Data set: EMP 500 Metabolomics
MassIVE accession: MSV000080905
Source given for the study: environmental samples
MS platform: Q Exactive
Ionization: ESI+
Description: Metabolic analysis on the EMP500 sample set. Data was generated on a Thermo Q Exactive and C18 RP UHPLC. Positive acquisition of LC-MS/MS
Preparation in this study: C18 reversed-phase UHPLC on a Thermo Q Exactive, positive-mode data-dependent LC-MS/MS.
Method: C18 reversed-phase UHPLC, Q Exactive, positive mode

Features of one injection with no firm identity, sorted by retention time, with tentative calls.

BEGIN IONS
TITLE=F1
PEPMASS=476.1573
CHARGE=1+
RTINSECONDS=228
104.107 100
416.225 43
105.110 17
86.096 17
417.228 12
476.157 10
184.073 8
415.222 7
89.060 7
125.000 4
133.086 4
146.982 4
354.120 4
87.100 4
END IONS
Ion formula probably C24H22N5O6+. This scan alone may not settle the call.

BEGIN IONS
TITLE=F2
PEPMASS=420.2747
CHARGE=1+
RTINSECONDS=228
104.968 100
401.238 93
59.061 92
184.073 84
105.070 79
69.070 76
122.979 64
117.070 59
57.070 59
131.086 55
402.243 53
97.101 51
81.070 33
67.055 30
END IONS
Fragments with one fitting formula: 131.086 C10H11+, 117.070 C9H9+, 105.070 C8H9+, 97.101 C7H13+, 81.070 C6H9+, 69.070 C5H9+, 67.055 C5H7+, 59.061 C2H7N2+, 57.070 C4H9+. No formula scored well. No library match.

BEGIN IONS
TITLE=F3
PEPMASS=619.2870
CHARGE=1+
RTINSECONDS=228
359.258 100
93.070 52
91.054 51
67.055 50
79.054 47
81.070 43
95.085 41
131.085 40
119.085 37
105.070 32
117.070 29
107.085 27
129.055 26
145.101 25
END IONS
Probably LPI 20:5, C29H47O12P, as [M+H]+.
Fragment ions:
67.055 C5H7+
79.054 C6H7+
81.070 C6H9+
91.054 C7H7+
93.070 C7H9+
95.085 C7H11+
105.070 C8H9+
107.085 C8H11+
117.070 C9H9+
119.085 C9H11+
129.055 C6H9O3+
131.085 C10H11+
145.101 C11H13+
359.258 C23H35O3+

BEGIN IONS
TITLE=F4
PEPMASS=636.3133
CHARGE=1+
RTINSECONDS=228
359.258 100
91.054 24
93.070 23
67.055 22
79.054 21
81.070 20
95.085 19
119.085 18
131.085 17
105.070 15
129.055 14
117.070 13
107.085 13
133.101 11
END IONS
Tentatively the lipid LPI 20:5 (C29H47O12P, [M+NH4]+). This ion alone may not settle the call.
Fragment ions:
67.055 C5H7+
79.054 C6H7+
81.070 C6H9+
91.054 C7H7+
93.070 C7H9+
95.085 C7H11+
105.070 C8H9+
107.085 C8H11+
117.070 C9H9+
119.085 C9H11+
129.055 C6H9O3+
131.085 C10H11+
133.101 C10H13+
359.258 C23H35O3+

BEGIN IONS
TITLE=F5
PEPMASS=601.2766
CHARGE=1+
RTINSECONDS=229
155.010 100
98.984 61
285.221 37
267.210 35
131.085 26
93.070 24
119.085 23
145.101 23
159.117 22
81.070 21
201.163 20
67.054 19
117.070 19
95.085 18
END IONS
Ion formula probably C29H46O11P+.
Fragment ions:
67.054 C5H7+
81.070 C6H9+
93.070 C7H9+
95.085 C7H11+
98.984 H4O4P+
117.070 C9H9+
119.085 C9H11+
131.085 C10H11+
145.101 C11H13+
155.010 C3H8O5P+
159.117 C12H15+
201.163 C15H21+
267.210 C20H27+
285.221 C20H29O+

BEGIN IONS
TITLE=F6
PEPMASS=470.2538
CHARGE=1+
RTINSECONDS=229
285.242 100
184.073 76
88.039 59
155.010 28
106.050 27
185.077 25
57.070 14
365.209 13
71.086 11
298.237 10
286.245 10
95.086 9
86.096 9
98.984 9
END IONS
Tentatively the lipid LPS 14:0 (C20H40NO9P, [M+H]+).
Fragment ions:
57.070 C4H9+
71.086 C5H11+
86.096 C5H12N+
88.039 C3H6NO2+
95.086 C7H11+
98.984 H4O4P+
106.050 C3H8NO3+
155.010 C3H8O5P+
184.073 C5H15NO4P+
285.242 C17H33O3+
298.237 C17H32NO3+
365.209 C17H34O6P+

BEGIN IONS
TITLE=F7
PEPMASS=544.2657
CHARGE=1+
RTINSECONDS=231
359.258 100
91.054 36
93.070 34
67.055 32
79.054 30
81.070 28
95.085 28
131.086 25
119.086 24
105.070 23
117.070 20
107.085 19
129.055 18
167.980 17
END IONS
Probably LPS 20:5, C26H42NO9P, as [M+H]+.
Fragment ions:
67.055 C5H7+
79.054 C6H7+
81.070 C6H9+
91.054 C7H7+
93.070 C7H9+
95.085 C7H11+
105.070 C8H9+
107.085 C8H11+
117.070 C9H9+
119.086 C9H11+
129.055 C6H9O3+
131.086 C10H11+
359.258 C23H35O3+

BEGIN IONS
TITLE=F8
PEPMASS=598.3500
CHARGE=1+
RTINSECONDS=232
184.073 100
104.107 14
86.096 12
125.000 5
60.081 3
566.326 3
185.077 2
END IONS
Ion formula probably C31H53NO8P+. Likely class: Glycerophospholipids.
Fragment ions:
86.096 C5H12N+
104.107 C5H14NO+
125.000 C2H6O4P+
184.073 C5H15NO4P+

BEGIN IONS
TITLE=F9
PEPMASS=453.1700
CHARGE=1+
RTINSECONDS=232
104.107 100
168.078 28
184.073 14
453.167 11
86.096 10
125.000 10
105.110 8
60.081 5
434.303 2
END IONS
Fragments with one fitting formula: 104.107 C5H14NO+, 86.096 C5H12N+. No formula scored well. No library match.

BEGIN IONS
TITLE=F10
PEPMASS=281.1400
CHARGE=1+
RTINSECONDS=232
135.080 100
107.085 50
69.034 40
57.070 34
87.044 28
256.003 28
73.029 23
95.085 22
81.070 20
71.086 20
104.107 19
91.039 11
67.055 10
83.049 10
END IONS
Fragments with one fitting formula: 135.080 C9H11O+, 107.085 C8H11+, 95.085 C7H11+, 91.039 C3H7O3+, 87.044 C4H7O2+, 83.049 C5H7O+, 81.070 C6H9+, 73.029 C3H5O2+, 71.086 C5H11+, 69.034 C4H5O+, 67.055 C5H7+, 57.070 C4H9+. No formula scored well. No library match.

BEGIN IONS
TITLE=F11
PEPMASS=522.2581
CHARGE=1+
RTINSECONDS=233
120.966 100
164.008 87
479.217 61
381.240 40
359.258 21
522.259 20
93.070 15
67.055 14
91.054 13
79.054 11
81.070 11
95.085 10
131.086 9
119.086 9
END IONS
The ion is C25H42NNaO7P+. Likely class: Glycerophospholipids.
Fragment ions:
67.055 C5H7+
79.054 C6H7+
81.070 C6H9+
91.054 C7H7+
93.070 C7H9+
95.085 C7H11+
119.086 C9H11+
131.086 C10H11+
164.008 C2H8NNaO4P+
359.258 C23H35O3+
479.217 C23H37NaO7P+
522.259 C25H42NNaO7P+ precursor

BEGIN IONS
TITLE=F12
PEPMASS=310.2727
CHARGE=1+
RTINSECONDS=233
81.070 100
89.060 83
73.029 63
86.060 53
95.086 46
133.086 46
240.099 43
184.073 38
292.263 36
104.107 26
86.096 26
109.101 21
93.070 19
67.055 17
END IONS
Losses from the precursor: H2O to 292.263. Fragments with one fitting formula: 109.101 C8H13+, 104.107 C5H14NO+, 95.086 C7H11+, 93.070 C7H9+, 89.060 C4H9O2+, 86.096 C5H12N+, 86.060 C4H8NO+, 81.070 C6H9+, 73.029 C3H5O2+, 67.055 C5H7+. No formula scored well. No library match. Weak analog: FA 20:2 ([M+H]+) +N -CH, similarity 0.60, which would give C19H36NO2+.

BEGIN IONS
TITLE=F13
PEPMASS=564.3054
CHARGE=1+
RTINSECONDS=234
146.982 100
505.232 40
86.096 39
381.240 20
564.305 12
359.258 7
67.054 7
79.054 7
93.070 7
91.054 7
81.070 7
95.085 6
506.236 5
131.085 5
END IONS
Probably LPC 20:5, C28H48NO7P, as [M+Na]+.
Fragment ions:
67.054 C5H7+
79.054 C6H7+
81.070 C6H9+
86.096 C5H12N+
91.054 C7H7+
93.070 C7H9+
95.085 C7H11+
131.085 C10H11+
146.982 C2H5NaO4P+
359.258 C23H35O3+
505.232 C25H39NaO7P+
564.305 C28H48NNaO7P+ precursor

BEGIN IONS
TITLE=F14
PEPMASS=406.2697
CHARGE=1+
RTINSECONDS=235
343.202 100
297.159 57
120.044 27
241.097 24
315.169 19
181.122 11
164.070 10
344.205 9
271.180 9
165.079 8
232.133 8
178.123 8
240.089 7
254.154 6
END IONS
Ion formula probably C22H36N3O4+.
Fragment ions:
120.044 C7H6NO+
164.070 C9H10NO2+
178.123 C11H16NO+
181.122 C11H17O2+
232.133 C14H18NO2+
271.180 C17H23N2O+
343.202 C20H27N2O3+

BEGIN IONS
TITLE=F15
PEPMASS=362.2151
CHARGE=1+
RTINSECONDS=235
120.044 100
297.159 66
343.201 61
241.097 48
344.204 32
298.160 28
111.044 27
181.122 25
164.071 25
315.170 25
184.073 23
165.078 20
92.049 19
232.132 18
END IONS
Losses from the precursor: H2O to 344.204. Fragments with one fitting formula: 111.044 C6H7O2+, 92.049 C6H6N+. No formula scored well. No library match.

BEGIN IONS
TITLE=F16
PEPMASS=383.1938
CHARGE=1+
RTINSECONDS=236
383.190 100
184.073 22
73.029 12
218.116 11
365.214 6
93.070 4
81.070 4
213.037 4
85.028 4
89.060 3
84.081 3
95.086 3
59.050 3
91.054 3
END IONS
Fragments with one fitting formula: 95.086 C7H11+, 93.070 C7H9+, 91.054 C7H7+, 89.060 C4H9O2+, 85.028 C4H5O2+, 84.081 C5H10N+, 81.070 C6H9+, 73.029 C3H5O2+, 59.050 C3H7O+. No formula scored well. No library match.

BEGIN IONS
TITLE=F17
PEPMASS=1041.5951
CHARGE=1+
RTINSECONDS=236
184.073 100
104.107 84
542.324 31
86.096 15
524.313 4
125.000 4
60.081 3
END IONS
Fragments with one fitting formula: 104.107 C5H14NO+, 86.096 C5H12N+. No formula scored well. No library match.

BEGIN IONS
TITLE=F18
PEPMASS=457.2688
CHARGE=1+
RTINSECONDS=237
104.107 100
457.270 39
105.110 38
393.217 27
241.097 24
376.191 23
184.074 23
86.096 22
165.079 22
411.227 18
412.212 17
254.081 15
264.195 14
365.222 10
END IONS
Ion formula probably C26H37N2O5+.
Fragment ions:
86.096 C5H12N+
104.107 C5H14NO+
165.079 C9H11NO2+•
184.074 C9H12O4+•
241.097 C14H13N2O2+
254.081 C15H12NO3+
264.195 C16H26NO2+
365.222 C23H29N2O2+
376.191 C24H26NO3+
393.217 C24H29N2O3+
411.227 C24H31N2O4+
412.212 C24H30NO5+
457.270 C26H37N2O5+ precursor

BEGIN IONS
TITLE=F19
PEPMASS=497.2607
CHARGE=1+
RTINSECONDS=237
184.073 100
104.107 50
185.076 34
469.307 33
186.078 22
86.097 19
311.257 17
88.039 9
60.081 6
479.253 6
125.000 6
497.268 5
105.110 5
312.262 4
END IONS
Fragments with one fitting formula: 104.107 C5H14NO+, 88.039 C3H6NO2+, 86.097 C5H12N+, 60.081 C3H10N+. Tentative formulas, best first: C26H38N2NaO6+ (score 0.19, explains 76%). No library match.

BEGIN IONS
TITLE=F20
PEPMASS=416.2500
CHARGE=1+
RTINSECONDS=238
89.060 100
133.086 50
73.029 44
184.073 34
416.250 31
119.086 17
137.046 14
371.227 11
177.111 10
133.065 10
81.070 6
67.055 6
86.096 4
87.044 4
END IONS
Fragments with one fitting formula: 137.046 C5H5N4O+, 133.086 C6H13O3+, 119.086 C9H11+, 89.060 C4H9O2+, 81.070 C6H9+, 73.029 C3H5O2+, 67.055 C5H7+. Tentative formulas, best first: C18H34N5O6+ (score 0.14, explains 93%). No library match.

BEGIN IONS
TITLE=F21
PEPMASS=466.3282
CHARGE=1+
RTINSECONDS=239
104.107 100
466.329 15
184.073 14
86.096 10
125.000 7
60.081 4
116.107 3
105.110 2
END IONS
Tentatively the lipid LPC O-15:1 (C23H48NO6P, [M+H]+).
Fragment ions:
60.081 C3H10N+
86.096 C5H12N+
104.107 C5H14NO+
125.000 C2H6O4P+
184.073 C5H15NO4P+
466.329 C23H49NO6P+ precursor

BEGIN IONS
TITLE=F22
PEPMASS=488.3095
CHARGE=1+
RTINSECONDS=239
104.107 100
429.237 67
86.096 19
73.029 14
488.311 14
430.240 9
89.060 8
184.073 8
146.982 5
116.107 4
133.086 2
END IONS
Ion C23H48NNaO6P+, likely [M+Na]+ of C23H48NO6P; structure open. Likely class: Glycerophospholipids.
Fragment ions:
73.029 C3H5O2+
86.096 C5H12N+
104.107 C5H14NO+
146.982 C2H5NaO4P+
429.237 C20H39NaO6P+
488.311 C23H48NNaO6P+ precursor

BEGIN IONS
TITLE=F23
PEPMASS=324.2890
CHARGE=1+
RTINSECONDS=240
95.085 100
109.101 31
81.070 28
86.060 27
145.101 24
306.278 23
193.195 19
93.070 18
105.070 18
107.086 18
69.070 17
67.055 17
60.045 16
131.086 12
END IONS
Tentatively the lipid SPB 20:3;O2 (C20H37NO2, [M+H]+).
Fragment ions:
60.045 C2H6NO+
67.055 C5H7+
69.070 C5H9+
81.070 C6H9+
86.060 C4H8NO+
93.070 C7H9+
95.085 C7H11+
105.070 C8H9+
107.086 C8H11+
109.101 C8H13+
131.086 C10H11+
145.101 C11H13+
193.195 C14H25+
306.278 C20H36NO+

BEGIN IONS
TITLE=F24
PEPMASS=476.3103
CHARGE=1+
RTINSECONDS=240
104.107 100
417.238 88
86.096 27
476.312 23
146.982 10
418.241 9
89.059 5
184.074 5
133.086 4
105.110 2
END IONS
Probably LPC O-14:0, C22H48NO6P, as [M+Na]+.
Fragment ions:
86.096 C5H12N+
104.107 C5H14NO+
146.982 C2H5NaO4P+
417.238 C19H39NaO6P+
476.312 C22H48NNaO6P+ precursor

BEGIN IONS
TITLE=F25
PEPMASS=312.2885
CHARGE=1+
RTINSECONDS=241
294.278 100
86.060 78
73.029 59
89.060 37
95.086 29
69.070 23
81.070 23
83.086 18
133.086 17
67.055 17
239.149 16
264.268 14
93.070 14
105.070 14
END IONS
Tentatively the lipid SPB 19:2;O2 (C19H37NO2, [M+H]+).
Fragment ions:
67.055 C5H7+
69.070 C5H9+
73.029 C3H5O2+
81.070 C6H9+
83.086 C6H11+
86.060 C4H8NO+
93.070 C7H9+
95.086 C7H11+
105.070 C8H9+
264.268 C18H34N+
294.278 C19H36NO+

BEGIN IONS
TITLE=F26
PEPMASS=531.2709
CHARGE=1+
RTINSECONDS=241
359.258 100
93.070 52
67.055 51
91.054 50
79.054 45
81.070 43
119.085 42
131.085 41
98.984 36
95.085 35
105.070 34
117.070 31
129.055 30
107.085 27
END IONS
Tentatively the lipid LPG 20:5 (C26H43O9P, [M+H]+).
Fragment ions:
67.055 C5H7+
79.054 C6H7+
81.070 C6H9+
91.054 C7H7+
93.070 C7H9+
95.085 C7H11+
98.984 H4O4P+
105.070 C8H9+
107.085 C8H11+
117.070 C9H9+
119.085 C9H11+
129.055 C6H9O3+
131.085 C10H11+
359.258 C23H35O3+

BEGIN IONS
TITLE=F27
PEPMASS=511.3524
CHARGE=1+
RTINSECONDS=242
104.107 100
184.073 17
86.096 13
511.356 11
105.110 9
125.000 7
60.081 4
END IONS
Fragments with one fitting formula: 104.107 C5H14NO+, 86.096 C5H12N+. No formula scored well. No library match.

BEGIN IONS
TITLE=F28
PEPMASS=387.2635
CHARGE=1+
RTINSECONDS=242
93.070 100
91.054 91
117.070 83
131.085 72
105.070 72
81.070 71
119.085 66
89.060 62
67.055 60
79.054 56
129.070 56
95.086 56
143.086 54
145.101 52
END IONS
Fragments with one fitting formula: 145.101 C11H13+, 143.086 C11H11+, 131.085 C10H11+, 129.070 C10H9+, 119.085 C9H11+, 117.070 C9H9+, 105.070 C8H9+, 95.086 C7H11+, 93.070 C7H9+, 91.054 C7H7+, 89.060 C4H9O2+, 81.070 C6H9+, 79.054 C6H7+, 67.055 C5H7+. No formula scored well. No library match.

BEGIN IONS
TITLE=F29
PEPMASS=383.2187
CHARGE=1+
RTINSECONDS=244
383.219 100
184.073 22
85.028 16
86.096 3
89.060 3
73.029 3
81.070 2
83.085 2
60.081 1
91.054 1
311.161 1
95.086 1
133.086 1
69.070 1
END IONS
Fragments with one fitting formula: 133.086 C6H13O3+, 95.086 C7H11+, 91.054 C7H7+, 89.060 C4H9O2+, 86.096 C5H12N+, 85.028 C4H5O2+, 83.085 C6H11+, 81.070 C6H9+, 73.029 C3H5O2+, 69.070 C5H9+, 60.081 C3H10N+. No formula scored well. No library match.
